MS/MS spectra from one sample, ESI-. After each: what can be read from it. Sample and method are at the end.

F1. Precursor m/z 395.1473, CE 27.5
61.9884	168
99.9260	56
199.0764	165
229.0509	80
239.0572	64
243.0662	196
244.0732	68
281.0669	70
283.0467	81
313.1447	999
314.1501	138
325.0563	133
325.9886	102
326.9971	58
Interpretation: No annotation.

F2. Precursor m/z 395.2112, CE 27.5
96.9602	999	HO4S-
395.2110	397	C18H35O7S- precursor
Interpretation: Tentative composition C18H35O7S-. Confidence 0.67.
Chance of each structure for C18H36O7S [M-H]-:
10-hydroxy-9-sulfooxyoctadecanoic acid, CCCCCCCCC(O)C(CCCCCCCC(=O)O)OS(=O)(=O)O 0.09
9-hydroxy-10-sulfooxyoctadecanoic acid, CCCCCCCCC(OS(=O)(=O)O)C(O)CCCCCCCC(=O)O 0.07
something else 0.84

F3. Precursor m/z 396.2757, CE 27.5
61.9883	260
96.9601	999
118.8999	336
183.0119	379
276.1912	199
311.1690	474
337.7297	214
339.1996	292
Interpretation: Tentative composition C22H38NO5-. Some main peaks are unassigned, so the spectrum may be mixed.

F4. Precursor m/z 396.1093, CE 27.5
93.0347	400	C6H5O-
107.0504	475	C7H7O-
133.0298	314	C8H5O2-
159.0816	408	C11H11O-
186.0558	245	C11H8NO2-
187.0640	446	C11H9NO2-•
247.1129	643	C18H15O-
249.0914	213	C17H13O2-
265.1237	546	C18H17O2-
274.0877	999	C18H12NO2-
275.0948	288	C18H13NO2-•
292.0982	258	C18H14NO3-
308.1289	369	C19H18NO3- loss of C2O4
396.1091	361	C21H18NO7- precursor
Interpretation: Tentative composition C21H18NO7-. Confidence 0.59.

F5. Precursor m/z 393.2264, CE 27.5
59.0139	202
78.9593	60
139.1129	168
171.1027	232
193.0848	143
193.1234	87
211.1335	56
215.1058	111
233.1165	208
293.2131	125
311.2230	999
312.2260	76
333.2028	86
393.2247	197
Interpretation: Fragments with one fitting formula: 139.1129 C9H15O-, 59.0139 C2H3O2-.

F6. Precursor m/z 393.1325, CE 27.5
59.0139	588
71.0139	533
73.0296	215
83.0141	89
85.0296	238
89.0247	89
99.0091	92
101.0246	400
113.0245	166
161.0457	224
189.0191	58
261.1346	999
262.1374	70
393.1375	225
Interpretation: Ranked ion formulas (unconfirmed): C16H26O9P-, score 0.74. The first would be C16H27O9P as [M-H]-. Assuming C16H26O9P-: main product ions: 261.1346 C12H21O6-, 161.0457 C6H9O5-, 113.0245 C5H5O3-, 101.0246 C4H5O3-, 99.0091 C4H3O3-, 89.0247 C3H5O3-, 85.0296 C4H5O2-, 83.0141 C4H3O2-, 73.0296 C3H5O2-, 71.0139 C3H3O2-, 59.0139 C2H3O2-.

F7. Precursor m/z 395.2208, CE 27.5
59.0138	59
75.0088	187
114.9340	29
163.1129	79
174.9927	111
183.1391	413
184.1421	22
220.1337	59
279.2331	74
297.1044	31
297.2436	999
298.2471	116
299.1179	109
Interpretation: Mass differences fit H3PO4 to 297.2436. Fragments with one fitting formula: 163.1129 C11H15O-, 75.0088 C2H3O3-, 59.0138 C2H3O2-.

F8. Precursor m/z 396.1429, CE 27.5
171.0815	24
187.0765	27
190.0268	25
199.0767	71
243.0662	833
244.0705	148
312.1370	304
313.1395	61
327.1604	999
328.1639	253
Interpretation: Tentative composition C20H21F3NO4-.

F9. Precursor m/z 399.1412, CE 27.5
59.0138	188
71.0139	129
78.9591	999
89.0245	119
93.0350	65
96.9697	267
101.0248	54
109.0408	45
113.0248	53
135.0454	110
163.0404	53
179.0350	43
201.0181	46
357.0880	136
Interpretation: Fragments with one fitting formula: 113.0248 C5H5O3-, 101.0248 C4H5O3-, 93.0350 C6H5O-, 89.0245 C3H5O3-, 71.0139 C3H3O2-, 59.0138 C2H3O2-.

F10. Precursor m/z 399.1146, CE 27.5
59.0138	25
72.9933	23
75.0087	46	C2H3O3-
105.0195	999	C3H5O4-
106.0226	23
135.0455	59	C8H7O2-
193.0510	25
Interpretation: C14H23O13-; most likely C14H24O13 as [M-H]-. No structure assigned. Confidence 0.82.

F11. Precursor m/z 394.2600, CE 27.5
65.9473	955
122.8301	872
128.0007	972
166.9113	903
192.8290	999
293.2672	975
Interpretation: Tentative composition C22H36NO5-. Some main peaks are unassigned, so the spectrum may be mixed.

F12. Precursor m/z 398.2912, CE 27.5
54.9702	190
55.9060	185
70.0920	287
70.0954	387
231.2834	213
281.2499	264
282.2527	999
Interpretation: Tentative composition C22H40NO5-. Some main peaks are unassigned, so the spectrum may be mixed.

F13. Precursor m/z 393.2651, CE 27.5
80.9375	42
99.9257	53
110.9007	38
111.8460	38
115.9216	53
131.0345	75	C5H7O4-
279.2027	58
279.2332	999	C18H31O2-
280.2363	126
Interpretation: C23H37O5-; most likely C23H38O5 as [M-H]-. No structure assigned. Confidence 0.74.

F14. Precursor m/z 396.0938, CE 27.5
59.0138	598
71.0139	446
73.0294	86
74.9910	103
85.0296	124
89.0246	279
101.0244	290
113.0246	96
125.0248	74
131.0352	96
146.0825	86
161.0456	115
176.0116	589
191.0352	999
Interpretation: Ranked ion formulas (unconfirmed): C17H18NO10-, score 0.83; C18H22NO5S2-, score 0.10. The first would be C17H19NO10 as [M-H]-. Assuming C17H18NO10-: peaks explained: 191.0352 C10H7O4-, 161.0456 C6H9O5-, 146.0825 C6H12NO3-, 131.0352 C5H7O4-, 125.0248 C6H5O3-, 113.0246 C5H5O3-, 101.0244 C4H5O3-, 89.0246 C3H5O3-, 85.0296 C4H5O2-, 73.0294 C3H5O2-, 71.0139 C3H3O2-, 59.0138 C2H3O2-.

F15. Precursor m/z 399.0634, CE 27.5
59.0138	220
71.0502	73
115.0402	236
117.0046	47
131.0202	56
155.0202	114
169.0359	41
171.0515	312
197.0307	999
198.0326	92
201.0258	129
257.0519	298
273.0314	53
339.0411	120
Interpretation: Fragments with one fitting formula: 115.0402 C5H7O3-, 71.0502 C4H7O-, 59.0138 C2H3O2-.

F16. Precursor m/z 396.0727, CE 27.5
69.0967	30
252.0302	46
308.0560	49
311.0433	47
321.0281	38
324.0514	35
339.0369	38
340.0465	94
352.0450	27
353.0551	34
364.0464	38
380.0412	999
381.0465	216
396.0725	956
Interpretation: Ranked ion formulas (unconfirmed): C20H14NO8-, score 0.76. The first would be C20H15NO8 as [M-H]-. Assuming C20H14NO8-: fragment formulas: 380.0412 C19H10NO8-, 340.0465 C17H10NO7-, 308.0560 C17H10NO5-.

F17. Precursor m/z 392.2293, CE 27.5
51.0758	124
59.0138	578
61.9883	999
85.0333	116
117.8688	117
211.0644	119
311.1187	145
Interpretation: Ranked ion formulas (unconfirmed): C18H34NO8-, score 0.45. Fragments with one fitting formula: 59.0138 C2H3O2-.

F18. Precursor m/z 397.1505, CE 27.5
59.0138	56	C2H3O2-
71.0139	130	C3H3O2-
73.0295	42	C3H5O2-
101.0247	83	C4H5O3-
113.0247	65	C5H5O3-
135.0454	937	C8H7O2-
136.0516	45
147.0452	59	C9H7O2-
161.0458	108	C6H9O5-
173.0975	43	C12H13O-
190.1002	999	C12H14O2-•
191.1079	609	C12H15O2-
233.1181	107	C14H17O3-
245.1188	52	C15H17O3-
Interpretation: [M-H]- of C19H26O9; a weak lead is CC(C)=CCc1c(OC2OC(CO)C(O)C(O)C2O)ccc(O)c1CC(=O)O or something close to it. Class: Organooxygen compounds. Confidence 0.51.
Chance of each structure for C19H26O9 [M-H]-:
CC(C)=CCc1c(OC2OC(CO)C(O)C(O)C2O)ccc(O)c1CC(=O)O 0.11
CC(C)=CCc1cc(OC2OC(CO)C(O)C(O)C2O)c(CC(=O)O)cc1O (in silico) 0.03
something else 0.86

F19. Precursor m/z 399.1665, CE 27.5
59.0139	919	C2H3O2-
71.0139	381	C3H3O2-
85.0297	158	C4H5O2-
89.0245	305	C3H5O3-
101.0245	267	C4H5O3-
113.0246	145	C5H5O3-
119.0351	141	C4H7O4-
160.0896	525	C11H12O-•
161.0453	96	C6H9O5-
173.0978	96	C12H13O-
175.1130	844	C12H15O-
219.1028	999	C13H15O3-
251.1138	256	C10H19O7-
399.1678	556	C19H27O9- precursor
Interpretation: [M-H]- of C19H28O9; a weak lead is Hexose +, CC1=CC(=O)CC(C)(C)C1(O)C=CC(=O)COC1OC(CO)C(O)C(O)C1O or something close to it. Confidence 0.50.
Chance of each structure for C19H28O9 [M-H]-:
Hexose +, CC1=CC(=O)CC(C)(C)C1(O)C=CC(=O)COC1OC(CO)C(O)C(O)C1O 0.10
something else 0.90

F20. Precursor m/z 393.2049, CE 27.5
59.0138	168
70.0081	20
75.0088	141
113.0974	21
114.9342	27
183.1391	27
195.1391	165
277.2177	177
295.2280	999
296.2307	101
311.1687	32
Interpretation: Mass differences fit H3PO4 to 295.2280. Fragments with one fitting formula: 75.0088 C2H3O3-, 59.0138 C2H3O2-.

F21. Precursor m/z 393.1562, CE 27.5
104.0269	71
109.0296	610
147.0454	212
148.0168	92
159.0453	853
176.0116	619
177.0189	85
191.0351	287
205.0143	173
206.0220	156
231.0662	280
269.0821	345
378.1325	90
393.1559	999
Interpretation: Fragments with one fitting formula: 109.0296 C6H5O2-.

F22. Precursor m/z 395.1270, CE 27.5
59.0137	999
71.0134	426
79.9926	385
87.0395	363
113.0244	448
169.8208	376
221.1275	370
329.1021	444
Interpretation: Tentative composition C20H24ClO6-. Some main peaks are unassigned, so the spectrum may be mixed.

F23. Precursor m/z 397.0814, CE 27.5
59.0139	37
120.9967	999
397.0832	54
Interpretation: Ranked ion formulas (unconfirmed): C14H21O11S-, score 0.37; C15H17N4O7S-, score 0.30.

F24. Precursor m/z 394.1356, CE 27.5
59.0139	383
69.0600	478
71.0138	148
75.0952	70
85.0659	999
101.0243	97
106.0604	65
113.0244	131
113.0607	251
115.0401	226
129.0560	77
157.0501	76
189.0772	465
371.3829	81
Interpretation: Fragments with one fitting formula: 129.0560 C6H9O3-, 115.0401 C5H7O3-, 113.0244 C5H5O3-, 101.0243 C4H5O3-, 85.0659 C5H9O-, 71.0138 C3H3O2-, 59.0139 C2H3O2-.

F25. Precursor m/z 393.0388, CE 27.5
59.0138	26
109.0296	716	C6H5O2-
110.0331	27
123.0453	23
129.0348	25
146.0374	27
147.0454	258	C9H7O2-
158.0376	30
159.0453	999	C10H7O2-
160.0485	55
269.0820	450	C16H13O4-
270.0855	48
357.0620	94	C18H13O8- loss of HCl
Interpretation: [M+Cl]- of C18H14O8; probably O=C1OC(c2ccc(O)c(O)c2)C2C(=O)OC(c3ccc(O)c(O)c3)C12 or a near isomer. Class: Lignan lactones. Confidence 0.76.
Chance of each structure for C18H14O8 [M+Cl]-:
O=C1OC(c2ccc(O)c(O)c2)C2C(=O)OC(c3ccc(O)c(O)c3)C12 0.44
Phellinsin A, O=C1OC(c2ccc(O)c(O)c2)C(C(=O)O)C1=Cc1ccc(O)c(O)c1 0.06
O=C(O)C=Cc1ccc(O)c(O)c1C(=Cc1ccc(O)c(O)c1)C(=O)O 0.06
something else 0.44

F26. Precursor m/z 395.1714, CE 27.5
59.0139	274	C2H3O2-
81.0347	136	C5H5O-
123.0454	175	C7H7O2-
151.0402	427	C8H7O3-
163.0403	156	C9H7O3-
191.0717	284	C11H11O3-
275.1655	185	C17H23O3-
289.1448	221	C17H21O4-
290.1526	346	C17H22O4-•
318.1472	999	C18H22O5-•
319.1523	152
333.1711	508	C19H25O5- loss of CH2O3
380.0414	254
395.1700	119	C20H27O8- precursor
Interpretation: Tentative composition C20H27O8-. Confidence 0.64.

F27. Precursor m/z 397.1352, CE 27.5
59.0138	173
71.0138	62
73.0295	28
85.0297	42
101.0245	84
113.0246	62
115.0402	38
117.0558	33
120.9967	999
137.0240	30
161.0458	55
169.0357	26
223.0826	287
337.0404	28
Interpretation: Tentative composition C15H25O12-. Some main peaks are unassigned, so the spectrum may be mixed.

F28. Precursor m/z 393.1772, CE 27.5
59.0139	999	C2H3O2-
71.0139	639	C3H3O2-
73.0296	140	C3H5O2-
85.0296	100	C4H5O2-
87.0089	77	C3H3O3-
89.0246	915	C3H5O3-
101.0246	381	C4H5O3-
113.0247	121	C5H5O3-
119.0352	85	C4H7O4-
131.0352	405	C5H7O4-
149.0458	508	C5H9O5-
179.0570	28
191.0563	194	C7H11O6-
393.1736	46	C17H29O10- precursor
Interpretation: C17H29O10-; most likely C17H30O10 as [M-H]-. No structure assigned. Class: Fatty Acyls. Confidence 0.96.
Chance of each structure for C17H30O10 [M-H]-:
CCC=CCCOC1OC(COC2OCC(O)(CO)C2O)C(O)C(O)C1O 0.23
something else 0.77

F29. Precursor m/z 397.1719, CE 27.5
59.0138	76	C2H3O2-
71.0138	34
71.0503	253	C4H7O-
93.0347	61	C6H5O-
99.0452	108	C5H7O2-
115.0403	140	C5H7O3-
117.0559	999	C5H9O3-
120.9966	109
137.0246	92	C7H5O3-
155.0202	44	C3H7O7-
208.0224	39
234.0025	53
315.0725	42
337.0334	46
Interpretation: Tentative composition C16H29O11-. Confidence 0.61.
Chance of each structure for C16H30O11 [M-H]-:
CCCCOC1OC(CO)C(OC2OC(CO)C(O)C(O)C2O)C(O)C1O 0.14
CC1C(CO)OC(OCC2C(CO)OC(O)C(O)C2O)C(OCCO)C1O 0.09
CCC(C)OC1OC(COC2OC(CO)C(O)C(O)C2O)C(O)C(O)C1O 0.06
something else 0.71

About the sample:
Source given for the study: Clematis chinensis
Instrument: Q Exactive
Title: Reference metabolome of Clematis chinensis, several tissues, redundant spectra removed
